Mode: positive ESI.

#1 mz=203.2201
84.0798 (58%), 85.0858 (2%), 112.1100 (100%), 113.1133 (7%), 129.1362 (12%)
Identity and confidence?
Likely Spermine, NCCCNCCCCNCCCN (C10H26N4, [M+H]+). Much of the strong signal is not assigned to this ion. It comes off at 14 s.

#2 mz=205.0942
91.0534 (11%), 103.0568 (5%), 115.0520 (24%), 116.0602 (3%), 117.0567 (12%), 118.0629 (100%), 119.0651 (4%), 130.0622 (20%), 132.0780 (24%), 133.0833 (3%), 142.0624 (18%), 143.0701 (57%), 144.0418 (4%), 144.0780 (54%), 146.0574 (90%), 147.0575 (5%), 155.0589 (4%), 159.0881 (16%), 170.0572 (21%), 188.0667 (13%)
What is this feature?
Ion formula probably C11H13N2O2+. A better scan would help confirm this. Much of the strong signal is not assigned to this ion. It comes off at 47 s.

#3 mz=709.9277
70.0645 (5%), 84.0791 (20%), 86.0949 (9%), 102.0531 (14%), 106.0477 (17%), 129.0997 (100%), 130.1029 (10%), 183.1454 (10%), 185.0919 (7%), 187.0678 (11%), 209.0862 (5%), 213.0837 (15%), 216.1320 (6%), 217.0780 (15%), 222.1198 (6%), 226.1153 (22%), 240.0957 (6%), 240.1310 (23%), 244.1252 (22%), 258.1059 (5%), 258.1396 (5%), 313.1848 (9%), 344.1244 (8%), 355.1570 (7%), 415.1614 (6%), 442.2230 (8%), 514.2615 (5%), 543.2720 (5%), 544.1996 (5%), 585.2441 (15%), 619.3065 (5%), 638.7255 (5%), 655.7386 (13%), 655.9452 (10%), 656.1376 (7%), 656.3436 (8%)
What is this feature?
Low-mass fragments fit 102.0531 C4H8NO2+, 86.0949 C5H12N+, 84.0791 C5H10N+, 70.0645 C4H8N+. Possible markers: 84.0791 (lysine or pipecolate immonium). It comes off at 176 s.

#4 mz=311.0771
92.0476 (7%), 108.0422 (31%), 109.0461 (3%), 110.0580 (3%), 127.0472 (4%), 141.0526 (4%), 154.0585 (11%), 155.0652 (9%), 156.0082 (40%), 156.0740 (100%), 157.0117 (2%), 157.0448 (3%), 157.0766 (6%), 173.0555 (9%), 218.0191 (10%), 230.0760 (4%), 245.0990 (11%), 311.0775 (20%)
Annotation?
The ion is C12H15N4O4S+. A better scan would help confirm this. Much of the strong signal is not assigned to this ion. It comes off at 227 s.

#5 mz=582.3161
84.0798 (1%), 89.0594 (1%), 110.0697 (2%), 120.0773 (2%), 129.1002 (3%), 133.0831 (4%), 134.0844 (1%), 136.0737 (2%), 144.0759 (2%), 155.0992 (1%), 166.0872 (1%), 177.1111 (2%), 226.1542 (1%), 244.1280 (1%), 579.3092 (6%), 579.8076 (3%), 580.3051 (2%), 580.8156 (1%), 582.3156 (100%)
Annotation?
Low-mass fragments fit 89.0594 C4H9O2+, 84.0798 C5H10N+. Possible markers: 89.0594 (polyethylene glycol unit), 84.0798 (lysine or pipecolate immonium). It comes off at 237 s.

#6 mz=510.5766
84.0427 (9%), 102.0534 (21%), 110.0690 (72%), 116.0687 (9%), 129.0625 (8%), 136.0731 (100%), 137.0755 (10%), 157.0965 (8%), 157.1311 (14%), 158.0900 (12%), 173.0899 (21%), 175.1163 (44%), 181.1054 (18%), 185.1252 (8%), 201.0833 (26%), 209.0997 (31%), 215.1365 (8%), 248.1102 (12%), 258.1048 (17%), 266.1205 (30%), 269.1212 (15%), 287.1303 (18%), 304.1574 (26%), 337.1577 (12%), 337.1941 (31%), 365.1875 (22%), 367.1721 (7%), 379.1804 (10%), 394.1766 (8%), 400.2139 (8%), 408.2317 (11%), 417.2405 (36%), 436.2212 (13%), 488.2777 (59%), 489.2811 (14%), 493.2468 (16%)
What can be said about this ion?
Low-mass fragments fit 116.0687 C5H10NO2+, 102.0534 C4H8NO2+. It comes off at 163 s.

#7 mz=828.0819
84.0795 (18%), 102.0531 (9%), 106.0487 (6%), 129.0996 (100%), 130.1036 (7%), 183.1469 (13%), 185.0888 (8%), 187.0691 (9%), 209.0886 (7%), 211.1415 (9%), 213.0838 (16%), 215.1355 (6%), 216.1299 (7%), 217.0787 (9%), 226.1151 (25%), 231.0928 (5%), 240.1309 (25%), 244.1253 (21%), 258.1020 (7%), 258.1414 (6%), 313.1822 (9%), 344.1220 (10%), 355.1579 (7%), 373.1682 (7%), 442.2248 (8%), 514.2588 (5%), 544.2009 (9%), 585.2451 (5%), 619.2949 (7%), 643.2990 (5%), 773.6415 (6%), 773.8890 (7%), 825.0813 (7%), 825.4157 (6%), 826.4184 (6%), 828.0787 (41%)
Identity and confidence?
Low-mass fragments fit 106.0487 C3H8NO3+, 102.0531 C4H8NO2+, 84.0795 C5H10N+. Possible markers: 84.0795 (lysine or pipecolate immonium). It comes off at 177 s.

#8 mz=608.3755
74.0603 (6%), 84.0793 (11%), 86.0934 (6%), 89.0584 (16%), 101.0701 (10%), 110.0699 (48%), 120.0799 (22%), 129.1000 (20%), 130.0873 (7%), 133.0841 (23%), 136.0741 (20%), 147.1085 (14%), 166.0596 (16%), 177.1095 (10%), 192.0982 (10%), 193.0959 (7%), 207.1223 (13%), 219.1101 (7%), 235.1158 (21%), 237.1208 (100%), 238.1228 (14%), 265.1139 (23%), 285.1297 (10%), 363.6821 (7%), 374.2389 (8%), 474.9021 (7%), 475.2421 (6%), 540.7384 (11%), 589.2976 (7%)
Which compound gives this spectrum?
Low-mass fragments fit 101.0701 C4H9N2O+, 89.0584 C4H9O2+, 84.0793 C5H10N+, 74.0603 C3H8NO+. Possible markers: 89.0584 (polyethylene glycol unit). It comes off at 200 s.

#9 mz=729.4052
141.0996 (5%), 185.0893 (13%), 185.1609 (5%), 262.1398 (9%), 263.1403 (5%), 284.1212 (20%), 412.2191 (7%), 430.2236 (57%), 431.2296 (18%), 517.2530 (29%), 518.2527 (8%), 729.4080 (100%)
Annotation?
Ion formula probably C32H57N8O11+. A better scan would help confirm this. (p = 0.72). It comes off at 51 s.
Chance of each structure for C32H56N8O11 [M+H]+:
- 26% CC(C)CC(NC(=O)C(N)C(C)C)C(=O)NC(CO)C(=O)N1CCCC1C(=O)NC(C)C(=O)NC(CC(=O)O)C(=O)NC(CCCCN)C(=O)O
- 74% not listed

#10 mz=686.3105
147.1056 (5%), 155.0773 (4%), 226.1532 (8%), 244.1626 (36%) (C11H22N3O3+), 301.1842 (26%), 302.1912 (4%), 398.2341 (100%), 399.2317 (19%), 622.0259 (13%), 686.3116 (59%) (C29H48N7O10S+ precursor)
What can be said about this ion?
Likely formula C29H47N7O10S ([M+H]+, ion C29H48N7O10S+). A better scan would help confirm this. (p = 0.78). It comes off at 128 s.
Chance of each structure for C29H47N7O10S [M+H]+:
- 15% CSCCC(NC(C)=O)C(=O)NC(CC(=O)O)C(=O)N1CCCC1C(=O)NCC(=O)N1CCCC1C(=O)NC(CCCCN)C(=O)O (in silico)
- 85% not listed

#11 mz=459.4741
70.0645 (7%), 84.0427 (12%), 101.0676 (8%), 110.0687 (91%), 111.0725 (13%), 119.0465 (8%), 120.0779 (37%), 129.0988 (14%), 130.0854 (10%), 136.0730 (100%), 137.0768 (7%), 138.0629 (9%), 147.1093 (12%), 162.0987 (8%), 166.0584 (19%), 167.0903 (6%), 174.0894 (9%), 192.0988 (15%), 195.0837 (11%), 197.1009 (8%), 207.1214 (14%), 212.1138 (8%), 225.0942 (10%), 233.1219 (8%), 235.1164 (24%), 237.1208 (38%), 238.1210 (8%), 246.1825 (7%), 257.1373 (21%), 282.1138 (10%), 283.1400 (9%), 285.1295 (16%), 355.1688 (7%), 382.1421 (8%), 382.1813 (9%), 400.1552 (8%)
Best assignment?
Low-mass fragments fit 70.0645 C4H8N+. It comes off at 201 s.

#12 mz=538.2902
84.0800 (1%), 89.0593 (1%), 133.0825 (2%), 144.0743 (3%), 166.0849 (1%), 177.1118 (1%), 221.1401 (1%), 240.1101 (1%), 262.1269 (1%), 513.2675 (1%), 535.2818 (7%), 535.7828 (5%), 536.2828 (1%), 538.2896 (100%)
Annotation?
Low-mass fragments fit 89.0593 C4H9O2+, 84.0800 C5H10N+. It comes off at 232 s.

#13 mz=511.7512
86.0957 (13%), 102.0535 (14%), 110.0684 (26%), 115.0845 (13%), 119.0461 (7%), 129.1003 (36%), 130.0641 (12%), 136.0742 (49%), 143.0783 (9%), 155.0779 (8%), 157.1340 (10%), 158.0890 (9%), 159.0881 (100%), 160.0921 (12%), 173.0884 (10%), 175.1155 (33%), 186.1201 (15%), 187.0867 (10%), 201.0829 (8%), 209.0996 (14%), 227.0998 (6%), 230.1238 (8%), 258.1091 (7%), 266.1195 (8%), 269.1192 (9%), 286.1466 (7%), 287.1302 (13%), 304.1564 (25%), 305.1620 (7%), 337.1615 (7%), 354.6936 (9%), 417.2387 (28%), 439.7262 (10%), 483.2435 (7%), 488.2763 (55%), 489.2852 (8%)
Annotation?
Low-mass fragments fit 115.0845 C5H11N2O+, 102.0535 C4H8NO2+, 86.0957 C5H12N+. It comes off at 179 s.

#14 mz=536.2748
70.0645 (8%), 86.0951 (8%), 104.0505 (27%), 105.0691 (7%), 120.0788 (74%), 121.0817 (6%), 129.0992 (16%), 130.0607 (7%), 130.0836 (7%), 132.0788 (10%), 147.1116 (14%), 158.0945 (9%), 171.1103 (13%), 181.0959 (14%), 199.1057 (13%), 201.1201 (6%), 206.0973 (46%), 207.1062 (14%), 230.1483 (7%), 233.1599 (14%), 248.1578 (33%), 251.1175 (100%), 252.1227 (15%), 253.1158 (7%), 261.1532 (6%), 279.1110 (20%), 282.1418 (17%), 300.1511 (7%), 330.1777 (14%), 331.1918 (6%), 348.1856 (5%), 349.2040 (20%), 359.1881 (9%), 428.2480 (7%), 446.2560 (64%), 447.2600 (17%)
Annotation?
Low-mass fragments fit 86.0951 C5H12N+, 70.0645 C4H8N+. It comes off at 222 s.

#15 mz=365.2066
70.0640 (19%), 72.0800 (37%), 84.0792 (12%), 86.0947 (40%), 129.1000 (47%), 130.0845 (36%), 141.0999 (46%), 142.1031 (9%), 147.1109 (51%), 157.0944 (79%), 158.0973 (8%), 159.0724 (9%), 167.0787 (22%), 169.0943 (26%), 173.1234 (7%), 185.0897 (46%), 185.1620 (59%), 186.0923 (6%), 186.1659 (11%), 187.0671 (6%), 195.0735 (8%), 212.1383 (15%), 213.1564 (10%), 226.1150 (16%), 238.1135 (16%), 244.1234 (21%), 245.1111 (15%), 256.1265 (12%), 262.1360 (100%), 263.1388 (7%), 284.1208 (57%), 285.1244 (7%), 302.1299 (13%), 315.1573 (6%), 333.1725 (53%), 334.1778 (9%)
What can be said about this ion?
Low-mass fragments fit 147.1109 C6H15N2O2+, 86.0947 C5H12N+, 84.0792 C5H10N+, 72.0800 C4H10N+, 70.0640 C4H8N+. Possible markers: 86.0947 (leucine or isoleucine immonium), 70.0640 (proline immonium). It comes off at 50 s.

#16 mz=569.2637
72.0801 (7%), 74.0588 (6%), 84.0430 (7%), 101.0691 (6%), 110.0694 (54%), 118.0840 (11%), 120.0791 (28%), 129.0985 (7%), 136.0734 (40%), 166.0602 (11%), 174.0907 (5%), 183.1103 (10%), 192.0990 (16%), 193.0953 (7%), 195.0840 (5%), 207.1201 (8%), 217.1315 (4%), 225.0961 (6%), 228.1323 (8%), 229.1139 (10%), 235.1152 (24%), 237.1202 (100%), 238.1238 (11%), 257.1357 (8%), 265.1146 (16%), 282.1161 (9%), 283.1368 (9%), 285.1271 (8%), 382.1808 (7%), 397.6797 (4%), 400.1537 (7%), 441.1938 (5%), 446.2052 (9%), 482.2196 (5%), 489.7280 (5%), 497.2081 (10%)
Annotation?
Low-mass fragments fit 101.0691 C4H9N2O+, 74.0588 C3H8NO+, 72.0801 C4H10N+. It comes off at 214 s.

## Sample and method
Source: Homo sapiens
Acquired on: impact
Run details: clinical group: inflammatory bowel disease; material: intestinal biopsy
Tags: IBD, Biopsy, GNPS, metabolomics
